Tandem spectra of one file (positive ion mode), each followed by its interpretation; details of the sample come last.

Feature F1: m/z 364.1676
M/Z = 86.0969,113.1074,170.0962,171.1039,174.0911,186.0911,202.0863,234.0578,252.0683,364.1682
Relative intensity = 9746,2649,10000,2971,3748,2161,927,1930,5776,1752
ann = C5H12N+,C6H13N2+,C12H12N+ (C6H14N2O3S lost),C12H13N+•,C11H12NO+ (C7H14N2O2S lost),C12H12NO+ (C6H14N2O2S lost),C12H12NO2+ (C6H14N2OS lost),-,-,precursor
Result: Tentatively CN(C)c1cccc2c(S(=O)(=O)NCCCCCC(N)=O)cccc12 or a related isomer (C18H25N3O3S, [M+H]+). Class: Naphthalenes. It comes off at 14.4 min.

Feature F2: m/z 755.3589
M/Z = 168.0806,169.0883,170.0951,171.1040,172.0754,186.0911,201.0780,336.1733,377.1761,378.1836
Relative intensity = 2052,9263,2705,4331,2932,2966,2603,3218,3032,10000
ann = -,C12H11N+•,-,C12H13N+•,C11H10NO+,C12H12NO+,-,-,-,-
Result: Tentative composition C38H55N6O6S2+. It comes off at 14.9 min.

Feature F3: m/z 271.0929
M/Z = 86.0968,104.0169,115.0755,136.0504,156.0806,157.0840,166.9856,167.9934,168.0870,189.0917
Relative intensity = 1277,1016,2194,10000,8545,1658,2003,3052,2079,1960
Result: Possibly a dimer of the ion at 136.0504. Fragments with one fitting formula: 136.0504 C6H6N3O+, 115.0755 C6H11O2+, 86.0968 C5H12N+. Formula: undetermined. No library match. It comes off at 14.9 min.

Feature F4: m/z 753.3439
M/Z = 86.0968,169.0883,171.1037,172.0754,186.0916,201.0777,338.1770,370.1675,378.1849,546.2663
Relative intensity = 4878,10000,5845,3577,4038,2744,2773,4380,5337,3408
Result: Fragments with one fitting formula: 86.0968 C5H12N+. Formula: undetermined. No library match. It comes off at 15.2 min.

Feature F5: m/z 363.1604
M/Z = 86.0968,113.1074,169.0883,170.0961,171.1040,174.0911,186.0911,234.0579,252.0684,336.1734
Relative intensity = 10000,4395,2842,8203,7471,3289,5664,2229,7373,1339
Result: Fragments with one fitting formula: 113.1074 C6H13N2+, 86.0968 C5H12N+. Formula: undetermined. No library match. It comes off at 15.4 min.

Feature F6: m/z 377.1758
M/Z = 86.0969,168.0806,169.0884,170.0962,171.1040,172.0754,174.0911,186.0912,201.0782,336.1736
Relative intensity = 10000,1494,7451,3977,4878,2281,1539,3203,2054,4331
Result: Fragments with one fitting formula: 86.0969 C5H12N+. Formula candidates: C22H22FN4O+ 0.12. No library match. It comes off at 16.0 min.

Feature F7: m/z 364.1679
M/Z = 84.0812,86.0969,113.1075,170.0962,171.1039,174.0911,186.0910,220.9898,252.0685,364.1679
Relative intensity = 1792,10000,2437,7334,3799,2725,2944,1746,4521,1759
ann = C5H10N+,C5H12N+,C6H13N2+,C12H12N+ (C6H14N2O3S lost),C12H13N+•,C11H12NO+ (C7H14N2O2S lost),C12H12NO+ (C6H14N2O2S lost),-,-,precursor
Result: Tentatively CN(C)c1cccc2c(S(=O)(=O)NCCCCCC(N)=O)cccc12 or a related isomer (C18H25N3O3S, [M+H]+). Class: Naphthalenes. It comes off at 16.1 min.

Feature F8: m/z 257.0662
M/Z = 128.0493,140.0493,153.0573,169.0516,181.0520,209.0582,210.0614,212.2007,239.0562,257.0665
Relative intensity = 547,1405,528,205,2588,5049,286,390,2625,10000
ann = C9H6N+ (C3H3N3O3 lost),C10H6N+ (C2H3N3O3 lost),C11H7N+•,C9H5N4+ (C3H4O3 lost),-,-,-,-,C12H7N4O2+ (H2O lost),precursor
Result: Ion C12H9N4O3+, likely [M+H]+ of C12H8N4O3; structure open. It comes off at 16.9 min.

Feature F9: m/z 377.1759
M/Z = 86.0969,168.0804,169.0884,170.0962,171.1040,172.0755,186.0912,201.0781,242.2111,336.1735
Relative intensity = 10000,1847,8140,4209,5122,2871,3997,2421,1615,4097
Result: Fragments with one fitting formula: 86.0969 C5H12N+. Formula: undetermined. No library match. It comes off at 17.3 min.

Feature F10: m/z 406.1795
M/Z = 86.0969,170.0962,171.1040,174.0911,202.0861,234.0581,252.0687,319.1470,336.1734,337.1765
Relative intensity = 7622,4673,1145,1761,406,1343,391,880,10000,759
ann = C5H12N+,C12H12N+,C12H13N+•,C11H12NO+,C12H12NO2+,C12H12NO2S+ (C8H16N2O2 lost),-,-,-,-
Result: Ion C20H28N3O4S+, likely [M+H]+ of C20H27N3O4S; structure open. It comes off at 18.3 min.
Ranked candidates for C20H27N3O4S [M+H]+: 0.13 CC(=O)C(=O)NCCCCCNS(=O)(=O)c1cccc2c(N(C)C)cccc12 (in silico) | 0.87 none of these

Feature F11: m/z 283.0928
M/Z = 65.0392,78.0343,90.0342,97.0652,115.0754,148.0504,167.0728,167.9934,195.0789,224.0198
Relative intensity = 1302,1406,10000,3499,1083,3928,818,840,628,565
ann = C5H5+,C5H4N+,C6H4N+ (C7H7N5O2 lost),-,-,C7H6N3O+ (C6H5N3O lost),-,-,-,-
Result: Tentatively 1-(benzotriazol-1-yloxymethoxy)benzotriazole, c1ccc2c(c1)nnn2OCOn1nnc2ccccc21 or a related isomer (C13H10N6O2, [M+H]+). It comes off at 19.0 min.
Ranked candidates for C13H10N6O2 [M+H]+: 0.43 1-(benzotriazol-1-yloxymethoxy)benzotriazole, c1ccc2c(c1)nnn2OCOn1nnc2ccccc21 | 0.06 N,N'-bis(2,1,3-benzoxadiazol-4-yl)methanediamine, c1cc(NCNc2cccc3nonc23)c2nonc2c1 | 0.51 none of these

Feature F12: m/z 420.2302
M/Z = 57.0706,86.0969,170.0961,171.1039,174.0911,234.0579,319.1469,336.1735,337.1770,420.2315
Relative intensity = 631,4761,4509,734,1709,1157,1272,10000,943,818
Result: Ion C22H34N3O3S+, likely [M+H]+ of C22H33N3O3S; structure open. It comes off at 19.9 min.

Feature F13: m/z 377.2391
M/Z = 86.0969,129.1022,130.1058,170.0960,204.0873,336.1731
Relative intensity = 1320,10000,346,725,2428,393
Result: Fragments with one fitting formula: 129.1022 C6H13N2O+, 86.0969 C5H12N+. Formula: undetermined. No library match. It comes off at 20.0 min.

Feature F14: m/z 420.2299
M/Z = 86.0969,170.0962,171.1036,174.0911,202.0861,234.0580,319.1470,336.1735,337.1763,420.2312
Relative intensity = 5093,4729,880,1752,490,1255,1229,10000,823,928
ann = C5H12N+,C12H12N+,-,C11H12NO+,C12H12NO2+,C12H12NO2S+ (C10H22N2O lost),-,-,-,precursor
Result: Ion C22H34N3O3S+, likely [M+H]+ of C22H33N3O3S; structure open. Class: Naphthalenes. It comes off at 20.5 min.
Ranked candidates for C22H33N3O3S [M+H]+: 0.20 CC(C)CC(=O)NCCCCCNS(=O)(=O)c1cccc2c(N(C)C)cccc12 (in silico) | 0.80 none of these

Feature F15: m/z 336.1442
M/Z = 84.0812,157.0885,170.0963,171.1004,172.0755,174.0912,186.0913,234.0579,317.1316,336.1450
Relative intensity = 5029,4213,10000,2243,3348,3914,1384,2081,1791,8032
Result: Tentatively 1-[5-(dimethylamino)naphthalen-1-yl]sulfonylpiperidin-3-ol, CN(C)c1cccc2c(S(=O)(=O)N3CCCC(O)C3)cccc12 or a related isomer (C17H22N2O3S, [M+H]+). Class: Naphthalenes. The selected precursor is its M+1 isotope peak. It comes off at 21.0 min.

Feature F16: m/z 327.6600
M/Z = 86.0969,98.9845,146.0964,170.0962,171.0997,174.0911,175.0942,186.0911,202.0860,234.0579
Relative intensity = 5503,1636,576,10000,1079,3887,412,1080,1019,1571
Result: Fragments with one fitting formula: 86.0969 C5H12N+. Formula: undetermined. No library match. It comes off at 21.8 min.

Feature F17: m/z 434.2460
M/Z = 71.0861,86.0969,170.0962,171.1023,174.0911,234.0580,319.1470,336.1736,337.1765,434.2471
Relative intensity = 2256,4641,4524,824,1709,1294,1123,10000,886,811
ann = C5H11+,C5H12N+,C12H12N+,-,C11H12NO+,C12H12NO2S+,-,-,-,precursor
Result: Ion C23H36N3O3S+, likely [M+H]+ of C23H35N3O3S; structure open. Class: Naphthalenes. It comes off at 22.5 min.
Ranked candidates for C23H35N3O3S [M+H]+: 0.10 CC(C)C(C)C(=O)NCCCCCNS(=O)(=O)c1cccc2c(N(C)C)cccc12 (in silico) | 0.03 CCCCCC(=O)NCCCCCNS(=O)(=O)c1cccc2c(N(C)C)cccc12 (in silico) | 0.87 none of these

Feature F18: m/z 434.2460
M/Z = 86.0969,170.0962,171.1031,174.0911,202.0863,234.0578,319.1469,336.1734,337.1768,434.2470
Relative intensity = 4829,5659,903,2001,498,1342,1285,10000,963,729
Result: Ion C23H36N3O3S+, likely [M+H]+ of C23H35N3O3S; structure open. It comes off at 23.1 min.

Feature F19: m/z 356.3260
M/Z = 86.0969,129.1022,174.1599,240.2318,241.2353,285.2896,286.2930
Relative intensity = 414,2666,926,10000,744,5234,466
ann = C5H12N+,C6H13N2O+,C8H20N3O+ (C12H22O lost),C15H30NO+ (C5H12N2O lost),-,-,-
Result: Tentative composition C20H42N3O2+. It comes off at 23.5 min.

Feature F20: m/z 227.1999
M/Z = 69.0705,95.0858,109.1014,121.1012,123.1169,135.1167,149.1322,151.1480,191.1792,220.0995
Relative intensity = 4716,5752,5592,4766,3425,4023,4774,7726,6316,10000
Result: Neutral losses: 2 H2O to 191.1792. Fragments with one fitting formula: 123.1169 C9H15+, 109.1014 C8H13+, 95.0858 C7H11+, 69.0705 C5H9+. Formula: undetermined. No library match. It comes off at 24.0 min.

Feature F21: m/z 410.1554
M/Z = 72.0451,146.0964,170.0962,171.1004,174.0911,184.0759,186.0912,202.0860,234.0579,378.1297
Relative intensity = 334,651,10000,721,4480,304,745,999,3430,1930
ann = -,C10H12N+,C12H12N+,-,C11H12NO+,-,C12H12NO+,C12H12NO2+,-,-
Result: Ion C19H28N3O3S2+, likely [M+H]+ of C19H27N3O3S2; structure open. It comes off at 24.1 min.
Ranked candidates for C19H27N3O3S2 [M+H]+: 0.18 CN(C)c1cccc2c(S(=O)(=O)NCCCCNC(=O)CCS)cccc12 | 0.08 CN(C)c1cccc2c(S(=O)(=O)NCCCCCNC(=O)CS)cccc12 (in silico) | 0.74 none of these

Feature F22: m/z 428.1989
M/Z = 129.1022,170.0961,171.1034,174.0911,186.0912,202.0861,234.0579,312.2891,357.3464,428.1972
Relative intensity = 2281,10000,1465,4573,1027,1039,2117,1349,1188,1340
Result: Fragments with one fitting formula: 129.1022 C6H13N2O+. Formula: undetermined. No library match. It comes off at 24.1 min.

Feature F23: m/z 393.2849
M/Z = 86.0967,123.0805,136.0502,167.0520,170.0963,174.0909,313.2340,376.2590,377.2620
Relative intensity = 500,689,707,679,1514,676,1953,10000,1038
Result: Tentative composition C21H37N4O3+. Another ion of the same compound would help confirm this. It comes off at 24.2 min.

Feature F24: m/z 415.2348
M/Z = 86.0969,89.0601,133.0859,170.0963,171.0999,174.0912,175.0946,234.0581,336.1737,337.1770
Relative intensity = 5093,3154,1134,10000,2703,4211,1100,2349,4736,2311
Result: Fragments with one fitting formula: 133.0859 C6H13O3+, 89.0601 C4H9O2+, 86.0969 C5H12N+. Formula: undetermined. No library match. It comes off at 24.2 min.

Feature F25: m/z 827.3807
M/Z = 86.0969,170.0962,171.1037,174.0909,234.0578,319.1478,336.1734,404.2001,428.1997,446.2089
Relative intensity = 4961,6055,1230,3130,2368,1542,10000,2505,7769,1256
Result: Fragments with one fitting formula: 86.0969 C5H12N+. Formula: undetermined. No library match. It comes off at 24.5 min.

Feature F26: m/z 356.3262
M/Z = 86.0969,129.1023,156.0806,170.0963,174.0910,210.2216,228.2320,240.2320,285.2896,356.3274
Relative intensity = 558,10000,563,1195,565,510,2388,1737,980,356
ann = C5H12N+,C6H13N2O+,-,-,-,C14H28N+ (C6H14N2O2 lost),C14H30NO+ (C6H12N2O lost),C15H30NO+ (C5H12N2O lost),-,precursor
Result: Tentative composition C20H42N3O2+. It comes off at 24.6 min.

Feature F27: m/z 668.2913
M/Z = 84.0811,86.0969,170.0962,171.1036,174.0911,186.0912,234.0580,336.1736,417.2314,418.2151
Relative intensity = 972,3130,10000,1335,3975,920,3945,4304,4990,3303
ann = C5H10N+,C5H12N+,C12H12N+,-,C11H12NO+,C12H12NO+,C12H12NO2S+,C22H24O3+•,-,-
Result: Ion C34H46N5O5S2+, likely [M+H]+ of C34H45N5O5S2; structure open. It comes off at 24.9 min.
Ranked candidates for C34H45N5O5S2 [M+H]+: 0.21 CN(C)c1cccc2c(S(=O)(=O)NCCCCCNC(=O)CCCCNS(=O)(=O)c3cccc4c(N(C)C)cccc34)cccc12 (in silico) | 0.79 none of these

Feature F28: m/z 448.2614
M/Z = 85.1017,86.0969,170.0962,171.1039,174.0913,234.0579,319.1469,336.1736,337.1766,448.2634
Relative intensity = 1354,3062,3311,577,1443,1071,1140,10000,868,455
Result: Ion C24H38N3O3S+, likely [M+H]+ of C24H37N3O3S; structure open. It comes off at 24.9 min.

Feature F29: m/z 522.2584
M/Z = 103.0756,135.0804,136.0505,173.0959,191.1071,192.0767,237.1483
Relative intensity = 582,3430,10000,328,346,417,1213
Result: Fragments with one fitting formula: 136.0505 C6H6N3O+, 135.0804 C9H11O+, 103.0756 C5H11O2+. Formula candidates: C29H36N3O6+ 0.38. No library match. It comes off at 24.9 min.

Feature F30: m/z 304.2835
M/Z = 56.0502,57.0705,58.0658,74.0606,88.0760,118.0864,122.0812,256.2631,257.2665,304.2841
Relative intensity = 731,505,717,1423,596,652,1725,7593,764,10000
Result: The ion is C17H38NO3+. It comes off at 25.1 min.

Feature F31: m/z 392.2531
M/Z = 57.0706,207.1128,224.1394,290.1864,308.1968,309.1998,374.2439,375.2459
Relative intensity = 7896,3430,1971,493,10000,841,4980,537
ann = C4H9+,C11H15N2O2+ (C10H19NO2 lost),C11H18N3O2+ (C10H16O2 lost),C16H24N3O2+ (C5H10O2 lost),C16H26N3O3+ (C5H8O lost),-,C21H32N3O3+ (H2O lost),-
Result: Ion C21H34N3O4+, likely [M+H]+ of C21H33N3O4; structure open. It comes off at 25.7 min.
Ranked candidates for C21H33N3O4 [M+H]+: 0.19 CC(C)(C)C(=O)Nc1cc(NC(=O)C(C)(C)C)c(O)c(NC(=O)C(C)(C)C)c1 (in silico) | 0.81 none of these

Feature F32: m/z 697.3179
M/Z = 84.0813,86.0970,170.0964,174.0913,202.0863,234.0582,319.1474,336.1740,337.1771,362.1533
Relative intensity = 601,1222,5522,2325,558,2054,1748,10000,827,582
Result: Fragments with one fitting formula: 174.0913 C11H12NO+, 170.0964 C12H12N+, 86.0970 C5H12N+, 84.0813 C5H10N+. Formula: undetermined. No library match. It comes off at 25.7 min.

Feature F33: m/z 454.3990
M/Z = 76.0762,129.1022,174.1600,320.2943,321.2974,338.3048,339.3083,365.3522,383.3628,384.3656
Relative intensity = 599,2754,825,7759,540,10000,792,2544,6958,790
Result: Fragments with one fitting formula: 174.1600 C8H20N3O+, 129.1022 C6H13N2O+, 76.0762 C3H10NO+. Formula: undetermined. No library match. It comes off at 26.1 min.

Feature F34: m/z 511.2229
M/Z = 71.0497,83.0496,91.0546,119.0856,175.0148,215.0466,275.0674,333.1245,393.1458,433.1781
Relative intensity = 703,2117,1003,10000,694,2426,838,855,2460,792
ann = C4H7O+,C5H7O+,C7H7+,C9H11+,-,C9H12O4P+,-,-,-,C23H30O6P+ (C6H6 lost)
Result: Tentative composition C29H36O6P+. It comes off at 27.6 min.
Ranked candidates for C29H35O6P [M+H]+: 0.10 CC(C)(c1ccccc1)c1ccc(OP2(=O)OCC(CO)(CO)CO2)c(C(C)(C)c2ccccc2)c1 (in silico) | 0.90 none of these

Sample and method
Source given for the study: environmental samples
Method: carboxylic derivatization
Title: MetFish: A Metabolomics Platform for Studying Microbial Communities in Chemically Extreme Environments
